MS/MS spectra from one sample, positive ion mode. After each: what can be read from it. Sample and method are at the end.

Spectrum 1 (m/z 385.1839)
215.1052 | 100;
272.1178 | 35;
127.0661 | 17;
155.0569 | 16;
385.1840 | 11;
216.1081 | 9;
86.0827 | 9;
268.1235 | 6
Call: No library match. Formula candidates: C13H30N4O7P+, score 0.12. Retention time: 139 s.

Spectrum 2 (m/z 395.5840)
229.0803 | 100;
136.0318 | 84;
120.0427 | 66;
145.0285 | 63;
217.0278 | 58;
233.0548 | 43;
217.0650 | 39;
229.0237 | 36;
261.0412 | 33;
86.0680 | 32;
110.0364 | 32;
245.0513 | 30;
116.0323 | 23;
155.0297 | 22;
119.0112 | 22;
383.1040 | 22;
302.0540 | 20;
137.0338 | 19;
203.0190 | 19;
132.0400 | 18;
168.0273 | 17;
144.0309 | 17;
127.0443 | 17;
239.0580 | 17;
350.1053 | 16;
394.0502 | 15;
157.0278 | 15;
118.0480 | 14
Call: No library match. No formula scored well. Small ions: 118.0480 C4H8NO3+, 116.0323 C4H6NO3+. Retention time: 165 s.

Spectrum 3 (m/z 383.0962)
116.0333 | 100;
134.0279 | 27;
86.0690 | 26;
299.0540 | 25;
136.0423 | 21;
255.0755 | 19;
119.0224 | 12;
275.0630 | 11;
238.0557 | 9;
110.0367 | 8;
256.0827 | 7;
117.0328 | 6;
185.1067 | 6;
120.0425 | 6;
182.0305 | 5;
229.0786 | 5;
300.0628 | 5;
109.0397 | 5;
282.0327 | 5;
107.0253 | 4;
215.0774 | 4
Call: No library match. Formula candidates: C18H18ClF2N2O3+, score 0.34. Small ions: 116.0333 C4H6NO3+. Retention time: 165 s.

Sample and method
Organism listed for the study: Escherichia coli
Instrument: maXis 4G
Study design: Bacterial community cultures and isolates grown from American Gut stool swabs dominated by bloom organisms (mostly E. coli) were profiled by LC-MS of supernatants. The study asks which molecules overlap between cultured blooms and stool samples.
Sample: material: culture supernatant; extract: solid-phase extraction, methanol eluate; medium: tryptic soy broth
Study: AMG Bloom Attack
Tags: bacteria, cultures, bloom
